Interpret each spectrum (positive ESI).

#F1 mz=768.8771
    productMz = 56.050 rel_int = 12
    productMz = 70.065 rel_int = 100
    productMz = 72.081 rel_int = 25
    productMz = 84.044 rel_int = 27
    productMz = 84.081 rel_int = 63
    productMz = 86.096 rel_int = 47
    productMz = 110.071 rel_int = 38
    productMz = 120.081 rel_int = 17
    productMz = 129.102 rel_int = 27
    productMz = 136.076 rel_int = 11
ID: Small ions: 136.076 C8H10NO+, 110.071 C5H8N3+, 86.096 C5H12N+, 84.081 C5H10N+, 84.044 C4H6NO+, 72.081 C4H10N+, 70.065 C4H8N+, 56.050 C3H6N+. Possible markers: 110.071 (histidine immonium), 86.096 (leucine or isoleucine immonium), 84.081 (lysine or pipecolate immonium). Formula: undetermined. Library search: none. It comes off at 4.9 min.

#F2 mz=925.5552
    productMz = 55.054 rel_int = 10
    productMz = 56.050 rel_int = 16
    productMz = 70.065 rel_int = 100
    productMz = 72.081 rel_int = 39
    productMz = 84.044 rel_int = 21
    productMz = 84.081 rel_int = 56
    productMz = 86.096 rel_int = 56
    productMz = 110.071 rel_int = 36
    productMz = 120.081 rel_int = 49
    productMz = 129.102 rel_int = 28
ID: Small ions: 110.071 C5H8N3+, 86.096 C5H12N+, 84.081 C5H10N+, 84.044 C4H6NO+, 72.081 C4H10N+, 70.065 C4H8N+, 56.050 C3H6N+, 55.054 C4H7+. Possible markers: 110.071 (histidine immonium), 86.096 (leucine or isoleucine immonium), 84.081 (lysine or pipecolate immonium). Formula: undetermined. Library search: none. It comes off at 4.9 min.

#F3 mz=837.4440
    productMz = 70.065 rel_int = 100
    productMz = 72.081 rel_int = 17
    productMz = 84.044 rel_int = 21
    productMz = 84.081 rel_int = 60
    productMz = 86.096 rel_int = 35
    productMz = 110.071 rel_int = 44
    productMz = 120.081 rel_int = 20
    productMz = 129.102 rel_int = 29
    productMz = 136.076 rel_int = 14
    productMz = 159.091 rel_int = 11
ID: Tentative composition C39H62N7O13+. The selected precursor is its M+1 isotope peak. Estimated probability 0.52. It comes off at 4.9 min.

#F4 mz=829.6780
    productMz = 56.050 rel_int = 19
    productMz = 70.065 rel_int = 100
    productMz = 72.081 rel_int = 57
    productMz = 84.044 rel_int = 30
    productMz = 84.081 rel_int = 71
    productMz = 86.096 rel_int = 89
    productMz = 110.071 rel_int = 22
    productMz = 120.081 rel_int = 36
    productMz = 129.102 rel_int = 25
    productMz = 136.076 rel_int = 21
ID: Small ions: 136.076 C8H10NO+, 110.071 C5H8N3+, 86.096 C5H12N+, 84.081 C5H10N+, 84.044 C4H6NO+, 72.081 C4H10N+, 70.065 C4H8N+, 56.050 C3H6N+. Possible markers: 136.076 (tyrosine immonium), 110.071 (histidine immonium), 86.096 (leucine or isoleucine immonium). Formula: undetermined. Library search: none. It comes off at 4.9 min.

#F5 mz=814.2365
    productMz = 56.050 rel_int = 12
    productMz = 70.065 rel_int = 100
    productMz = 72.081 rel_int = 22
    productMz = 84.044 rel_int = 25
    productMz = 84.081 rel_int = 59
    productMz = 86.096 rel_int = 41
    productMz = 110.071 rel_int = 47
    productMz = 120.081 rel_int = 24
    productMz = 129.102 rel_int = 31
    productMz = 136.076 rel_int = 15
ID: Small ions: 136.076 C8H10NO+, 110.071 C5H8N3+, 86.096 C5H12N+, 84.081 C5H10N+, 84.044 C4H6NO+, 72.081 C4H10N+, 70.065 C4H8N+, 56.050 C3H6N+. Possible markers: 136.076 (tyrosine immonium), 110.071 (histidine immonium), 86.096 (leucine or isoleucine immonium). Formula: undetermined. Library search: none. It comes off at 4.9 min.

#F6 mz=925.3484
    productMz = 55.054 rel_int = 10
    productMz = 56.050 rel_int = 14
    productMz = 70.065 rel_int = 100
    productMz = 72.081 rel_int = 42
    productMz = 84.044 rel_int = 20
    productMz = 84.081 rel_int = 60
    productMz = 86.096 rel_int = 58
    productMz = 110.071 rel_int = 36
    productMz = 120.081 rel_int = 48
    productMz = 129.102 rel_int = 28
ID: Small ions: 110.071 C5H8N3+, 86.096 C5H12N+, 84.081 C5H10N+, 84.044 C4H6NO+, 72.081 C4H10N+, 70.065 C4H8N+, 56.050 C3H6N+, 55.054 C4H7+. Possible markers: 110.071 (histidine immonium), 86.096 (leucine or isoleucine immonium), 84.081 (lysine or pipecolate immonium). Formula: undetermined. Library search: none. It comes off at 4.9 min.

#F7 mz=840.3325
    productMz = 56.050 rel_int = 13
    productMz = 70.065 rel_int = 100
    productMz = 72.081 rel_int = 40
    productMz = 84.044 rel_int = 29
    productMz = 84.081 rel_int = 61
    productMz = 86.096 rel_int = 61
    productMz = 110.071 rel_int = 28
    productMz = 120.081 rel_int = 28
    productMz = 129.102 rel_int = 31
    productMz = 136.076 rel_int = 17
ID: Small ions: 136.076 C8H10NO+, 110.071 C5H8N3+, 86.096 C5H12N+, 84.081 C5H10N+, 84.044 C4H6NO+, 72.081 C4H10N+, 70.065 C4H8N+, 56.050 C3H6N+. Possible markers: 136.076 (tyrosine immonium), 110.071 (histidine immonium), 86.096 (leucine or isoleucine immonium). Formula: undetermined. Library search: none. It comes off at 4.9 min.

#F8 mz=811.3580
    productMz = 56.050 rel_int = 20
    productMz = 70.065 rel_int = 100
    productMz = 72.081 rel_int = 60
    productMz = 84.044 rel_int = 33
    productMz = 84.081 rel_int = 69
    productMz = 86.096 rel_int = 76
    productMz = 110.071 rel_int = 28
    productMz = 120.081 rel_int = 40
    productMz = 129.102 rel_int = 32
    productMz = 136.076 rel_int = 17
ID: Small ions: 136.076 C8H10NO+, 110.071 C5H8N3+, 86.096 C5H12N+, 84.081 C5H10N+, 84.044 C4H6NO+, 72.081 C4H10N+, 70.065 C4H8N+, 56.050 C3H6N+. Possible markers: 136.076 (tyrosine immonium), 110.071 (histidine immonium), 86.096 (leucine or isoleucine immonium). Formula: undetermined. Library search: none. It comes off at 4.9 min.

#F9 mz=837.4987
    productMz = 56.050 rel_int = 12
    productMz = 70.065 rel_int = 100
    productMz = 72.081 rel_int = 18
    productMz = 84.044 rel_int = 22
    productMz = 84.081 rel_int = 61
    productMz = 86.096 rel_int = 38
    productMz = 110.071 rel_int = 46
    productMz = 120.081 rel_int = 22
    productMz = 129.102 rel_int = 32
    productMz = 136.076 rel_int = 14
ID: Small ions: 136.076 C8H10NO+, 110.071 C5H8N3+, 86.096 C5H12N+, 84.081 C5H10N+, 84.044 C4H6NO+, 72.081 C4H10N+, 70.065 C4H8N+, 56.050 C3H6N+. Possible markers: 110.071 (histidine immonium), 86.096 (leucine or isoleucine immonium), 84.081 (lysine or pipecolate immonium). Formula: undetermined. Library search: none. It comes off at 4.9 min.

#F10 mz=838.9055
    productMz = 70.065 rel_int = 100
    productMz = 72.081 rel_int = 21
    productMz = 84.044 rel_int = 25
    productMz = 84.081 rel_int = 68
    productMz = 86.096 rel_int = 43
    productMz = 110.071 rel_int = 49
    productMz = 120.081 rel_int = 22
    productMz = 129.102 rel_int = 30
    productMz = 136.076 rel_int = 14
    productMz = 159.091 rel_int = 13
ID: Small ions: 159.091 C10H11N2+, 136.076 C8H10NO+, 110.071 C5H8N3+, 86.096 C5H12N+, 84.081 C5H10N+, 84.044 C4H6NO+, 72.081 C4H10N+, 70.065 C4H8N+. Possible markers: 110.071 (histidine immonium), 86.096 (leucine or isoleucine immonium), 84.081 (lysine or pipecolate immonium). Formula: undetermined. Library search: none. It comes off at 4.9 min.

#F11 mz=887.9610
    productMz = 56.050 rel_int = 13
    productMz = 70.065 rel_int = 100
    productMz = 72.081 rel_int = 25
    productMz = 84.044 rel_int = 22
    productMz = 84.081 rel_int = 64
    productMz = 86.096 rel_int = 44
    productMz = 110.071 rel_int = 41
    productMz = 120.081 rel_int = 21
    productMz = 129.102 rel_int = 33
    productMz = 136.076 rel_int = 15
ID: Small ions: 136.076 C8H10NO+, 110.071 C5H8N3+, 86.096 C5H12N+, 84.081 C5H10N+, 84.044 C4H6NO+, 72.081 C4H10N+, 70.065 C4H8N+, 56.050 C3H6N+. Possible markers: 136.076 (tyrosine immonium), 110.071 (histidine immonium), 86.096 (leucine or isoleucine immonium). Formula: undetermined. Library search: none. It comes off at 4.9 min.

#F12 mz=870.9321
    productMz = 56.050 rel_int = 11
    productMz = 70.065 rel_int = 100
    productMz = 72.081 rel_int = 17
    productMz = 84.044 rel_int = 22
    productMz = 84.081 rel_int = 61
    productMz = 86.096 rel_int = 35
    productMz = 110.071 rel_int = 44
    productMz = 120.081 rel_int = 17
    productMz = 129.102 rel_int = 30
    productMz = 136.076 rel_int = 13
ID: Small ions: 136.076 C8H10NO+, 110.071 C5H8N3+, 86.096 C5H12N+, 84.081 C5H10N+, 84.044 C4H6NO+, 72.081 C4H10N+, 70.065 C4H8N+, 56.050 C3H6N+. Possible markers: 110.071 (histidine immonium), 86.096 (leucine or isoleucine immonium), 84.081 (lysine or pipecolate immonium). Formula: undetermined. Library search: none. It comes off at 4.9 min.

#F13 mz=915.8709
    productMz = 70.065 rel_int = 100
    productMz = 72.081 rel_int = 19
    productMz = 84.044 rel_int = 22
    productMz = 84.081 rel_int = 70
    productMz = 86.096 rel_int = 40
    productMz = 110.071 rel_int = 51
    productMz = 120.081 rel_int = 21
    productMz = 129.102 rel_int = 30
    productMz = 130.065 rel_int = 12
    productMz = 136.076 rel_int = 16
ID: Small ions: 136.076 C8H10NO+, 130.065 C9H8N+, 110.071 C5H8N3+, 86.096 C5H12N+, 84.081 C5H10N+, 84.044 C4H6NO+, 72.081 C4H10N+, 70.065 C4H8N+. Possible markers: 136.076 (tyrosine immonium), 110.071 (histidine immonium), 86.096 (leucine or isoleucine immonium). Formula: undetermined. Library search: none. It comes off at 4.9 min.

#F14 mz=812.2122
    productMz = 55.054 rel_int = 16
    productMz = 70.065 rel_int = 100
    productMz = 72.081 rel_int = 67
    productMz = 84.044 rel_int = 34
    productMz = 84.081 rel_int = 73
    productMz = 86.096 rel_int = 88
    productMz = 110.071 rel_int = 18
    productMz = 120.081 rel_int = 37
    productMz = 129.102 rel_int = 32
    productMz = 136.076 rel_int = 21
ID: Small ions: 136.076 C8H10NO+, 110.071 C5H8N3+, 86.096 C5H12N+, 84.081 C5H10N+, 84.044 C4H6NO+, 72.081 C4H10N+, 70.065 C4H8N+, 55.054 C4H7+. Possible markers: 136.076 (tyrosine immonium), 110.071 (histidine immonium), 86.096 (leucine or isoleucine immonium). Formula: undetermined. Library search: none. It comes off at 4.9 min.

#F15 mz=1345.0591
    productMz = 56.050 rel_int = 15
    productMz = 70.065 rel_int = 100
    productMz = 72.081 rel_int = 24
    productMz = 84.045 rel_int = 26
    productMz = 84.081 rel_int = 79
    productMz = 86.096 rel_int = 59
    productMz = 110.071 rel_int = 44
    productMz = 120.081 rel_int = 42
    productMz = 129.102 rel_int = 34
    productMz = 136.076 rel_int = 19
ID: Small ions: 136.076 C8H10NO+, 110.071 C5H8N3+, 86.096 C5H12N+, 84.081 C5H10N+, 84.045 C4H6NO+, 72.081 C4H10N+, 70.065 C4H8N+, 56.050 C3H6N+. Possible markers: 136.076 (tyrosine immonium), 110.071 (histidine immonium), 86.096 (leucine or isoleucine immonium). Formula: undetermined. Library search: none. It comes off at 4.9 min.

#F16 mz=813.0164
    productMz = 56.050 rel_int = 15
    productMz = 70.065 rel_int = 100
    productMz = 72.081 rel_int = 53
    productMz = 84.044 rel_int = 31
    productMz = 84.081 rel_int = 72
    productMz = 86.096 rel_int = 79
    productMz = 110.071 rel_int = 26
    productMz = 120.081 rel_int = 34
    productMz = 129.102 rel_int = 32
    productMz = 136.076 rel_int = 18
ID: Small ions: 136.076 C8H10NO+, 110.071 C5H8N3+, 86.096 C5H12N+, 84.081 C5H10N+, 84.044 C4H6NO+, 72.081 C4H10N+, 70.065 C4H8N+, 56.050 C3H6N+. Possible markers: 136.076 (tyrosine immonium), 110.071 (histidine immonium), 86.096 (leucine or isoleucine immonium). Formula: undetermined. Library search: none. It comes off at 4.9 min.

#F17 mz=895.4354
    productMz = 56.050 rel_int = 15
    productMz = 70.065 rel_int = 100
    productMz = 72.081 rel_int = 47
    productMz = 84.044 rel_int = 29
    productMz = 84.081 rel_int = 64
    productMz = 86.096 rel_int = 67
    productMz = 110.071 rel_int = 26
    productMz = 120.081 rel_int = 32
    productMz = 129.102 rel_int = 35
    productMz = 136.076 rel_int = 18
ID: Small ions: 136.076 C8H10NO+, 110.071 C5H8N3+, 86.096 C5H12N+, 84.081 C5H10N+, 84.044 C4H6NO+, 72.081 C4H10N+, 70.065 C4H8N+, 56.050 C3H6N+. Possible markers: 136.076 (tyrosine immonium), 110.071 (histidine immonium), 86.096 (leucine or isoleucine immonium). Formula: undetermined. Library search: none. It comes off at 4.9 min.

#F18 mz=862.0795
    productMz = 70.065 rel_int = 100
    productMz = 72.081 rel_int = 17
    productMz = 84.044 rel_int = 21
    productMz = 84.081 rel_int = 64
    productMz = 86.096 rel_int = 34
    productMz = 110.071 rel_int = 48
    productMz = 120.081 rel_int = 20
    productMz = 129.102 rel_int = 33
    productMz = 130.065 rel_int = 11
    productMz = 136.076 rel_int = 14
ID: Small ions: 136.076 C8H10NO+, 130.065 C9H8N+, 110.071 C5H8N3+, 86.096 C5H12N+, 84.081 C5H10N+, 84.044 C4H6NO+, 72.081 C4H10N+, 70.065 C4H8N+. Possible markers: 110.071 (histidine immonium), 86.096 (leucine or isoleucine immonium), 84.081 (lysine or pipecolate immonium). Formula: undetermined. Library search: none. It comes off at 4.9 min.

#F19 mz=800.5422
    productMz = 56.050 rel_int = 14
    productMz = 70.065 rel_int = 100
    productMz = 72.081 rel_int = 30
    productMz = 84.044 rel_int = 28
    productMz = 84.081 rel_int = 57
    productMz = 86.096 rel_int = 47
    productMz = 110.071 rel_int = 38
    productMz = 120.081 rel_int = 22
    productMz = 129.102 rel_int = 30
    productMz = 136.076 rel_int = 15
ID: Small ions: 136.076 C8H10NO+, 110.071 C5H8N3+, 86.096 C5H12N+, 84.081 C5H10N+, 84.044 C4H6NO+, 72.081 C4H10N+, 70.065 C4H8N+, 56.050 C3H6N+. Possible markers: 136.076 (tyrosine immonium), 110.071 (histidine immonium), 86.096 (leucine or isoleucine immonium). Formula: undetermined. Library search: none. It comes off at 4.9 min.

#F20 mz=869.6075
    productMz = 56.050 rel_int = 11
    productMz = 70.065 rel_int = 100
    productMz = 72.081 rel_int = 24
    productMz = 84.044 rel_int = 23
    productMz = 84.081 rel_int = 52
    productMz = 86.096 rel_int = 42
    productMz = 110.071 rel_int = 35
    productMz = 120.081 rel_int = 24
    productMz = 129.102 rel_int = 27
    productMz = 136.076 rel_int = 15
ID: Small ions: 136.076 C8H10NO+, 110.071 C5H8N3+, 86.096 C5H12N+, 84.081 C5H10N+, 84.044 C4H6NO+, 72.081 C4H10N+, 70.065 C4H8N+, 56.050 C3H6N+. Possible markers: 136.076 (tyrosine immonium), 110.071 (histidine immonium), 86.096 (leucine or isoleucine immonium). Formula: undetermined. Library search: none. It comes off at 4.9 min.

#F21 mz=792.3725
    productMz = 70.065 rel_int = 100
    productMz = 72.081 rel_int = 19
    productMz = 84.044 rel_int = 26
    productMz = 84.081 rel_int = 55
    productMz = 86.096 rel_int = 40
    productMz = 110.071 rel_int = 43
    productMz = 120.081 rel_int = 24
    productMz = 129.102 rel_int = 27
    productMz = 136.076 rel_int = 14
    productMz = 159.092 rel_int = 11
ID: Small ions: 159.092 C10H11N2+, 136.076 C8H10NO+, 110.071 C5H8N3+, 86.096 C5H12N+, 84.081 C5H10N+, 84.044 C4H6NO+, 72.081 C4H10N+, 70.065 C4H8N+. Possible markers: 110.071 (histidine immonium), 86.096 (leucine or isoleucine immonium), 84.081 (lysine or pipecolate immonium). Formula: undetermined. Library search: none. It comes off at 4.9 min.

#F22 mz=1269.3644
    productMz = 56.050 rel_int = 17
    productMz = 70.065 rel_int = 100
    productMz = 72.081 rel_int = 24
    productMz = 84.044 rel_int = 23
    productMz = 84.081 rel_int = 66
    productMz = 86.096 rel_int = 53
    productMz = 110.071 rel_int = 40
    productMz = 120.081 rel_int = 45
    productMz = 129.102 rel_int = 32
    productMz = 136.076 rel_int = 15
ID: Small ions: 136.076 C8H10NO+, 110.071 C5H8N3+, 86.096 C5H12N+, 84.081 C5H10N+, 84.044 C4H6NO+, 72.081 C4H10N+, 70.065 C4H8N+, 56.050 C3H6N+. Possible markers: 110.071 (histidine immonium), 86.096 (leucine or isoleucine immonium), 84.081 (lysine or pipecolate immonium). Formula: undetermined. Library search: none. It comes off at 4.9 min.

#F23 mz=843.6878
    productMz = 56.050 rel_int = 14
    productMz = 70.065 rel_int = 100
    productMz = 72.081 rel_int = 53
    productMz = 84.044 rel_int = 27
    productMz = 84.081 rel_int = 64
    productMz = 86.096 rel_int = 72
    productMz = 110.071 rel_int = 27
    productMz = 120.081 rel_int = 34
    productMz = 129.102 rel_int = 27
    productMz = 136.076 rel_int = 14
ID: Small ions: 136.076 C8H10NO+, 110.071 C5H8N3+, 86.096 C5H12N+, 84.081 C5H10N+, 84.044 C4H6NO+, 72.081 C4H10N+, 70.065 C4H8N+, 56.050 C3H6N+. Possible markers: 110.071 (histidine immonium), 86.096 (leucine or isoleucine immonium), 84.081 (lysine or pipecolate immonium). Formula: undetermined. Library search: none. It comes off at 4.9 min.

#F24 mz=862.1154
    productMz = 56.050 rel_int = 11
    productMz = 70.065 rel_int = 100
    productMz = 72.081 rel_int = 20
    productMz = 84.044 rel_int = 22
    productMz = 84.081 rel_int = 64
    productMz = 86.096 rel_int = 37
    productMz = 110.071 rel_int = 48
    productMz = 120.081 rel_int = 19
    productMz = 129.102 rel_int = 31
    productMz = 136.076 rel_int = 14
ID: Small ions: 136.076 C8H10NO+, 110.071 C5H8N3+, 86.096 C5H12N+, 84.081 C5H10N+, 84.044 C4H6NO+, 72.081 C4H10N+, 70.065 C4H8N+, 56.050 C3H6N+. Possible markers: 110.071 (histidine immonium), 86.096 (leucine or isoleucine immonium), 84.081 (lysine or pipecolate immonium). Formula: undetermined. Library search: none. It comes off at 4.9 min.

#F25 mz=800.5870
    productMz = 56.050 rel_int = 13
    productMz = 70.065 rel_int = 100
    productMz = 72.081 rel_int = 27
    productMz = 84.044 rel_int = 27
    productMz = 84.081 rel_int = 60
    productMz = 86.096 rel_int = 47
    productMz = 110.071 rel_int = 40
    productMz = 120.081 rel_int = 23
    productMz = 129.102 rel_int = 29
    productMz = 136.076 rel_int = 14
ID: Small ions: 136.076 C8H10NO+, 110.071 C5H8N3+, 86.096 C5H12N+, 84.081 C5H10N+, 84.044 C4H6NO+, 72.081 C4H10N+, 70.065 C4H8N+, 56.050 C3H6N+. Possible markers: 110.071 (histidine immonium), 86.096 (leucine or isoleucine immonium), 84.081 (lysine or pipecolate immonium). Formula: undetermined. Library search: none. It comes off at 4.9 min.

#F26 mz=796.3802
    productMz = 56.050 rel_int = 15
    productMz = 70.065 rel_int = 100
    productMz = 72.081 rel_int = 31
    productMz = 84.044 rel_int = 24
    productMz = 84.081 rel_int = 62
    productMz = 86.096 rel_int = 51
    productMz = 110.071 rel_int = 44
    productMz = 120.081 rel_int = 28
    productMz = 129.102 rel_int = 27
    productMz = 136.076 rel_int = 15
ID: Small ions: 136.076 C8H10NO+, 110.071 C5H8N3+, 86.096 C5H12N+, 84.081 C5H10N+, 84.044 C4H6NO+, 72.081 C4H10N+, 70.065 C4H8N+, 56.050 C3H6N+. Possible markers: 136.076 (tyrosine immonium), 110.071 (histidine immonium), 86.096 (leucine or isoleucine immonium). Formula: undetermined. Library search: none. It comes off at 4.9 min.

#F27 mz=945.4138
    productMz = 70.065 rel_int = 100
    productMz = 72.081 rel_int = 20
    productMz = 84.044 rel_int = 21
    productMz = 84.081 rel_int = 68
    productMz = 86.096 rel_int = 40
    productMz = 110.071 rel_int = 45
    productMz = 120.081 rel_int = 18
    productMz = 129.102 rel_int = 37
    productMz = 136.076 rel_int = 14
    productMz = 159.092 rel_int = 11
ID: Small ions: 159.092 C10H11N2+, 136.076 C8H10NO+, 110.071 C5H8N3+, 86.096 C5H12N+, 84.081 C5H10N+, 84.044 C4H6NO+, 72.081 C4H10N+, 70.065 C4H8N+. Possible markers: 110.071 (histidine immonium), 86.096 (leucine or isoleucine immonium), 84.081 (lysine or pipecolate immonium). Formula: undetermined. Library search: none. It comes off at 4.9 min.

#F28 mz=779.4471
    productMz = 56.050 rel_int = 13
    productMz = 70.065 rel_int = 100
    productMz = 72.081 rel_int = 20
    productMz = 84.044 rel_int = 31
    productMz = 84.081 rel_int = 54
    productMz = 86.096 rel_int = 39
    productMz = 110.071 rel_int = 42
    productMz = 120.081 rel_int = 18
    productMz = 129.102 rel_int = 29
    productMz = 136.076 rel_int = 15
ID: Small ions: 136.076 C8H10NO+, 110.071 C5H8N3+, 86.096 C5H12N+, 84.081 C5H10N+, 84.044 C4H6NO+, 72.081 C4H10N+, 70.065 C4H8N+, 56.050 C3H6N+. Possible markers: 110.071 (histidine immonium), 86.096 (leucine or isoleucine immonium), 84.081 (lysine or pipecolate immonium). Formula: undetermined. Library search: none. It comes off at 4.9 min.

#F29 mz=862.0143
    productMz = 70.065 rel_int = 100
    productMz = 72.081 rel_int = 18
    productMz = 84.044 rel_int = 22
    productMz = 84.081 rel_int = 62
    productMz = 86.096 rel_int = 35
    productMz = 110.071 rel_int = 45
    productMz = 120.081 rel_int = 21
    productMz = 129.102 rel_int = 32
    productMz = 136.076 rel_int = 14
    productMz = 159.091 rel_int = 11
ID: Small ions: 159.091 C10H11N2+, 136.076 C8H10NO+, 110.071 C5H8N3+, 86.096 C5H12N+, 84.081 C5H10N+, 84.044 C4H6NO+, 72.081 C4H10N+, 70.065 C4H8N+. Possible markers: 110.071 (histidine immonium), 86.096 (leucine or isoleucine immonium), 84.081 (lysine or pipecolate immonium). Formula: undetermined. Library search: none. It comes off at 4.9 min.

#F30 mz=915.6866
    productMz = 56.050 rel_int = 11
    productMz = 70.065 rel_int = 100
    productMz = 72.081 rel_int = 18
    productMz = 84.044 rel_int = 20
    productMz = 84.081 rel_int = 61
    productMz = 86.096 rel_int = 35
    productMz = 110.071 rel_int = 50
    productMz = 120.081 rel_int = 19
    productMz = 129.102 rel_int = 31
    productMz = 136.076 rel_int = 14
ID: Small ions: 136.076 C8H10NO+, 110.071 C5H8N3+, 86.096 C5H12N+, 84.081 C5H10N+, 84.044 C4H6NO+, 72.081 C4H10N+, 70.065 C4H8N+, 56.050 C3H6N+. Possible markers: 110.071 (histidine immonium), 86.096 (leucine or isoleucine immonium), 84.081 (lysine or pipecolate immonium). Formula: undetermined. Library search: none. It comes off at 4.9 min.

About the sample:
Sample origin: Mus musculus
Instrument: Q Exactive
Material: liver
Extract: 70% methanol
Genotype: wild type
Project: BAAT knockout mouse metabolome
Tags: Mouse, bile acid, BAAT
